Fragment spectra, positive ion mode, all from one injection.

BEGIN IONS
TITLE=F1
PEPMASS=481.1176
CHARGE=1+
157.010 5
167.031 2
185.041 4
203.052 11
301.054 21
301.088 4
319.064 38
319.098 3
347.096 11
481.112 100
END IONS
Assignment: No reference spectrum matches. Formula: undetermined. Neutral losses: C6H10O5 to 319.064, C6H12O6 to 301.054. Elutes at 115 s.

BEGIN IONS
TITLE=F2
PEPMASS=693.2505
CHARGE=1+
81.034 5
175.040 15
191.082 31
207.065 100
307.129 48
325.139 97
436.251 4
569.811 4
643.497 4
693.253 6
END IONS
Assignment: Ion formula probably C32H41N2O15+. Confidence 0.57. Elutes at 266 s.
Annotated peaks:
  81.034 C5H5O+
  175.040 C10H7O3+
  191.082 C10H11N2O2+
  207.065 C11H11O4+
  307.129 C15H19N2O5+
  325.139 C15H21N2O6+
  693.253 precursor

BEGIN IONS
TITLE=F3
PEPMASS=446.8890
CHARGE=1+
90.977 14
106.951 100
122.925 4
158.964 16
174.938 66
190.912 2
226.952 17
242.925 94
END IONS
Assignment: Likely inorganic or metal-containing ion. Confidence 0.80. Elutes at 107 s.

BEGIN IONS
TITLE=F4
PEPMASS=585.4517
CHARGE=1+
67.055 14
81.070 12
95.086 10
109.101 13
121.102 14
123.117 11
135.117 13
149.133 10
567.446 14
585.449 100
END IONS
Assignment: Ion formula probably C37H61O5+. This scan alone may not settle the call. Confidence 0.84. Elutes at 53 s.
Annotated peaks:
  67.055 C5H7+
  81.070 C6H9+
  95.086 C7H11+
  109.101 C8H13+
  121.102 C9H13+
  123.117 C9H15+
  135.117 C10H15+
  149.133 C11H17+
  585.449 precursor

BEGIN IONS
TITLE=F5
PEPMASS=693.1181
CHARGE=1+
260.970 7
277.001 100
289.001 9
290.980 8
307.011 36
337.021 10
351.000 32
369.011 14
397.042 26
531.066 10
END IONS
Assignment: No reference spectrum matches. Formula: undetermined. Neutral losses: C12H20O10 to 369.011. Elutes at 114 s.

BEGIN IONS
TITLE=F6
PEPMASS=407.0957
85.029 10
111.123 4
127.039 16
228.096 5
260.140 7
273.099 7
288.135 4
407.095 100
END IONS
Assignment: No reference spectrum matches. Tentative formulas, best first: C17H20NaO10+ (score 0.10, explains 79%). Fragments with one fitting formula: 85.029 C4H5O2+. Elutes at 206 s.

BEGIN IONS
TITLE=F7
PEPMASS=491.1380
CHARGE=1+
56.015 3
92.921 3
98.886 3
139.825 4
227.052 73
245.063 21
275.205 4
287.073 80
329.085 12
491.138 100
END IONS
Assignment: Tentatively CC(=O)OCC1OC(CO)(OC2OC(CO)C(O)C(OC(C)=O)C2O)C(O)C1OC(C)=O or a related isomer (C18H28O14, [M+Na]+). Confidence 0.51. Elutes at 127 s.
Chance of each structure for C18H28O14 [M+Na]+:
  CC(=O)OCC1OC(OC2(CO)OC(COC(C)=O)C(OC(C)=O)C2O)C(O)C(O)C1O (0.06)
  CC(=O)OCC1OC(OC2(COC(C)=O)OC(CO)C(O)C2O)C(O)C(OC(C)=O)C1O (0.04)
  CC(=O)OCC1OC(CO)(OC2OC(CO)C(O)C(OC(C)=O)C2O)C(O)C1OC(C)=O (0.03)
  not listed (0.87)
Annotated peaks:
  227.052 C8H12NaO6+
  245.063 C8H14NaO7+
  287.073 C10H16NaO8+
  329.085 C12H18NaO9+ (loss of C6H10O5)
  491.138 precursor

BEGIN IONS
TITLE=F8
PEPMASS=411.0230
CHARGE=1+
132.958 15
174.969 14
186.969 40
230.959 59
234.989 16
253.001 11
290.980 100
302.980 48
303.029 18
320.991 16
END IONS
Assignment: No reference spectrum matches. Formula: undetermined. Neutral losses: C6H12O6 to 230.959. Elutes at 116 s.

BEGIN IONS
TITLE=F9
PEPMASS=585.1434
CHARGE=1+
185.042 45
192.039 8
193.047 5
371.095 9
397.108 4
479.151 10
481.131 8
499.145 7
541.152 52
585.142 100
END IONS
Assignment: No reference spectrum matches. Formula: undetermined. Neutral losses: CO2 to 541.152, C3H2O3 to 499.145. Elutes at 243 s.

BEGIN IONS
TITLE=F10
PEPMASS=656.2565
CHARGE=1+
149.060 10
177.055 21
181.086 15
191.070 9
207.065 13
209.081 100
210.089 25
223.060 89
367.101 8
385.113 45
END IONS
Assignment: Ion C30H42NO15+, likely [M+NH4]+ of C30H38O15; structure open. Confidence 0.81. Elutes at 117 s.
Annotated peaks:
  149.060 C9H9O2+
  177.055 C10H9O3+
  181.086 C10H13O3+
  191.070 C11H11O3+
  207.065 C11H11O4+
  209.081 C11H13O4+
  210.089 C11H14O4+•
  223.060 C11H11O5+
  367.101 C17H19O9+
  385.113 C17H21O10+

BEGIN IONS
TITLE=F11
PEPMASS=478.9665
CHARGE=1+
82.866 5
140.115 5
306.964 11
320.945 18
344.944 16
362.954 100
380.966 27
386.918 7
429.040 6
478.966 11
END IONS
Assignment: Likely inorganic or metal-containing ion. Confidence 0.80. Elutes at 130 s.

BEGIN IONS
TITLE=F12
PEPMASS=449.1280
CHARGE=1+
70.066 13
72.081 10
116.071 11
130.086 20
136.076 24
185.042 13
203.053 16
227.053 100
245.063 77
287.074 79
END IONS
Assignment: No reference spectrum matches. Tentative formulas, best first: C23H21N4O4S+ (score 0.21, explains 86%); C17H22N4NaO9+ (score 0.13, explains 86%). Fragments with one fitting formula: 136.076 C8H10NO+, 130.086 C6H12NO2+, 116.071 C5H10NO2+, 72.081 C4H10N+, 70.066 C4H8N+. Elutes at 117 s.

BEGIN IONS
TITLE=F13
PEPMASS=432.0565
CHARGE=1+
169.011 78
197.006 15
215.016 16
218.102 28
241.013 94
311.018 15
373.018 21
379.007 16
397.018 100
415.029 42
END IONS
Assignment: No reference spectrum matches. Formula: undetermined. Neutral losses: NH3 to 415.029. Elutes at 193 s.

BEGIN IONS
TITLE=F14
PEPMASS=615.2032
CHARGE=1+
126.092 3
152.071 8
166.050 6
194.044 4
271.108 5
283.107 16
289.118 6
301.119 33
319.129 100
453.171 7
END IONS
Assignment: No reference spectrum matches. Tentative formulas, best first: C26H35N2O15+ (score 0.41, explains 93%). Fragments with one fitting formula: 152.071 C8H10NO2+. Elutes at 232 s.

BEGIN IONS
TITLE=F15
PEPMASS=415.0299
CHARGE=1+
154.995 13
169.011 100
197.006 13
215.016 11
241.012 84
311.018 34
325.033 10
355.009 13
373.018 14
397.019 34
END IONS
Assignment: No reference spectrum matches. Formula: undetermined. Neutral losses: H2O to 397.019, C2H4O2 to 355.009. Elutes at 188 s.

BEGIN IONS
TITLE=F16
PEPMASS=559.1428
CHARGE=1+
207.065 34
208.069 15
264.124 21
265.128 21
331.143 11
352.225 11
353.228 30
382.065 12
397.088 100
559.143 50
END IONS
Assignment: Ion formula probably C25H28NaO13+. Confidence 0.73. Elutes at 264 s.
Annotated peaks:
  207.065 C11H11O4+
  265.128 C11H21O7+
  382.065 C18H15NaO8+•
  397.088 C19H18NaO8+ (loss of C6H10O5)
  559.143 precursor

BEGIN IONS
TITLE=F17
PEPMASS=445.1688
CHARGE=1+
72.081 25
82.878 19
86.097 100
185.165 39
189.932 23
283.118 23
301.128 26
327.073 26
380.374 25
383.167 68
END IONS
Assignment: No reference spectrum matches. Formula: undetermined. Neutral losses: C6H10O5 to 283.118. Fragments with one fitting formula: 86.097 C5H12N+, 72.081 C4H10N+. Elutes at 224 s.

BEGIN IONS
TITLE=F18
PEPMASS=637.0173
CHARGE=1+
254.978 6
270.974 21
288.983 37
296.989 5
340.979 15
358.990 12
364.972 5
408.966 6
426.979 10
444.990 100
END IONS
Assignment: Likely inorganic or metal-containing ion. Confidence 0.80. Elutes at 139 s.

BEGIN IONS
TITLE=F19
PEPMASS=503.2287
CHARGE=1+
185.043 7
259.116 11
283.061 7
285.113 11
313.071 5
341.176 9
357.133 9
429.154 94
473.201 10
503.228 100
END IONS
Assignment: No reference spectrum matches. Tentative formulas, best first: C28H31N4O5+ (score 0.11, explains 82%). Elutes at 225 s.

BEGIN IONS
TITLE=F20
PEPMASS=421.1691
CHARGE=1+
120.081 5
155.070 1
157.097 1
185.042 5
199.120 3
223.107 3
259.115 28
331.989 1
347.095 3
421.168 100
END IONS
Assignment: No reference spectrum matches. Formula: undetermined. Neutral losses: C6H10O5 to 259.115. Fragments with one fitting formula: 120.081 C8H10N+. Elutes at 124 s.

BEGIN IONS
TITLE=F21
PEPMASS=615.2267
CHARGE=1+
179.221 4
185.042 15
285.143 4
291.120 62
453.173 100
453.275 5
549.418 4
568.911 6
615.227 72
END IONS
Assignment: Ion formula probably C26H40NaO15+. Confidence 0.86. Elutes at 248 s.
Annotated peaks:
  185.042 C6H10NaO5+
  291.120 C14H20NaO5+
  453.173 C20H30NaO10+ (loss of C6H10O5)
  615.227 precursor

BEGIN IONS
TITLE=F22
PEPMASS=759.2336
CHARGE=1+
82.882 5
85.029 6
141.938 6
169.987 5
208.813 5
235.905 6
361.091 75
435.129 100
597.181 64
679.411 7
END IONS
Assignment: Ion C33H43O20+, likely [M+H]+ of C33H42O20; structure open. Confidence 0.86. Elutes at 259 s.
Annotated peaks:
  85.029 C4H5O2+
  361.091 C18H17O8+
  435.129 C21H23O10+
  597.181 C27H33O15+ (loss of C6H10O5)

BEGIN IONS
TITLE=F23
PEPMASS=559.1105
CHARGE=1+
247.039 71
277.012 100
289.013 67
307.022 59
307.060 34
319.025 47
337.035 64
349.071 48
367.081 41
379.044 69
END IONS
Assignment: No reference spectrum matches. Formula: undetermined. Elutes at 111 s.

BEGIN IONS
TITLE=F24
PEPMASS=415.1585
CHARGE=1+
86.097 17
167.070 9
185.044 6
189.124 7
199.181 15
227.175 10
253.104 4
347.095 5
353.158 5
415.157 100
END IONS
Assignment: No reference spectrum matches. Formula: undetermined. Neutral losses: C5H8 to 347.095. Fragments with one fitting formula: 86.097 C5H12N+. Elutes at 257 s.

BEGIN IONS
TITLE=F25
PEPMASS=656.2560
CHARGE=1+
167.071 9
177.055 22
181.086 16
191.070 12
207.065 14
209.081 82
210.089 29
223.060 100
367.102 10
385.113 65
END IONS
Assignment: Ion C30H42NO15+, likely [M+NH4]+ of C30H38O15; structure open. Confidence 0.82. Elutes at 226 s.
Annotated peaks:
  167.071 C9H11O3+
  177.055 C10H9O3+
  181.086 C10H13O3+
  191.070 C11H11O3+
  207.065 C11H11O4+
  209.081 C11H13O4+
  210.089 C11H14O4+•
  223.060 C11H11O5+
  367.102 C17H19O9+
  385.113 C17H21O10+

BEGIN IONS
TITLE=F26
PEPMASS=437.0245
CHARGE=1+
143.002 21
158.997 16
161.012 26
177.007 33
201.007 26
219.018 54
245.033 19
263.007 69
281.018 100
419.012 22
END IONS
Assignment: Likely metal adduct ion. Confidence 0.57. Elutes at 146 s.

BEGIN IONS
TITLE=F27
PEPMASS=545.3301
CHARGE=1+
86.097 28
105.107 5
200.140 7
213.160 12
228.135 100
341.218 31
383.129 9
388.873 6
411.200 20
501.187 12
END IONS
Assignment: Ion formula probably C24H45N6O8+. Confidence 0.51. Elutes at 230 s.
Chance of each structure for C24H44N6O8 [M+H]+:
  CC(C)CC(NC(=O)C(NC(=O)C(N)CO)C(C)C)C(=O)NC(CCC(N)=O)C(=O)NC(C(=O)O)C(C)C (0.05)
  CCC(C)C(NC(=O)C(N)CO)C(=O)NC(CCC(N)=O)C(=O)NC(C(=O)NC(C(=O)O)C(C)C)C(C)C (in silico) (0.05)
  not listed (0.90)
Annotated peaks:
  86.097 C5H12N+
  200.140 C9H18N3O2+
  213.160 C11H21N2O2+
  228.135 C10H18N3O3+
  411.200 C19H29N3O7+•

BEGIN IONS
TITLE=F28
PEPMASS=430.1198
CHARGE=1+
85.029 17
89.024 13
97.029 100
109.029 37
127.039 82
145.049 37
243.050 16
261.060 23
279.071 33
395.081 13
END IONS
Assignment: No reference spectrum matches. Formula: undetermined. Fragments with one fitting formula: 109.029 C6H5O2+, 97.029 C5H5O2+, 89.024 C3H5O3+, 85.029 C4H5O2+. Elutes at 137 s.

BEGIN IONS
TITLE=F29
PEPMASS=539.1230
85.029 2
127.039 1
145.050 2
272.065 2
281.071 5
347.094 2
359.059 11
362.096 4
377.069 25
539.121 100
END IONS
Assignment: Ion C18H28NaO17+, likely [M+Na]+ of C18H28O17; structure open. This scan alone may not settle the call. Confidence 0.87. Elutes at 115 s.
Chance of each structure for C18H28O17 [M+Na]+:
  O=C(O)CC(O)(CC(=O)OCC1(OC2OC(CO)C(O)C(O)C2O)OC(CO)C(O)C1O)C(=O)O (0.13)
  O=C(O)CC(O)(CC(=O)OCC1OC(OC2(CO)OC(CO)C(O)C2O)C(O)C(O)C1O)C(=O)O (0.11)
  O=C(O)CC(O)(CC(=O)OC1C(O)C(CO)OC1(CO)OC1OC(CO)C(O)C(O)C1O)C(=O)O (0.03)
  O=C(O)CC(O)(CC(=O)OC1C(OC2C(CO)OC(O)C(O)C2O)OC(CO)C(O)C1O)C(=O)O (0.03)
  not listed (0.70)
Annotated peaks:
  85.029 C4H5O2+
  145.050 C6H9O4+
  347.094 C12H20NaO10+ (loss of C6H8O7)
  359.059 C12H16NaO11+ (loss of C6H12O6)
  377.069 C12H18NaO12+ (loss of C6H10O5)
  539.121 precursor

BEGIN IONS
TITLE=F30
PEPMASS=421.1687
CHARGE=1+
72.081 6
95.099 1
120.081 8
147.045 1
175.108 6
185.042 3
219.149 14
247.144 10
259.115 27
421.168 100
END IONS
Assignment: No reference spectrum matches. Formula: undetermined. Neutral losses: C6H10O5 to 259.115. Fragments with one fitting formula: 120.081 C8H10N+, 72.081 C4H10N+. Elutes at 222 s.

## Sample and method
Organism: Ananas comosus
Acquired on: Orbitrap Fusion
Study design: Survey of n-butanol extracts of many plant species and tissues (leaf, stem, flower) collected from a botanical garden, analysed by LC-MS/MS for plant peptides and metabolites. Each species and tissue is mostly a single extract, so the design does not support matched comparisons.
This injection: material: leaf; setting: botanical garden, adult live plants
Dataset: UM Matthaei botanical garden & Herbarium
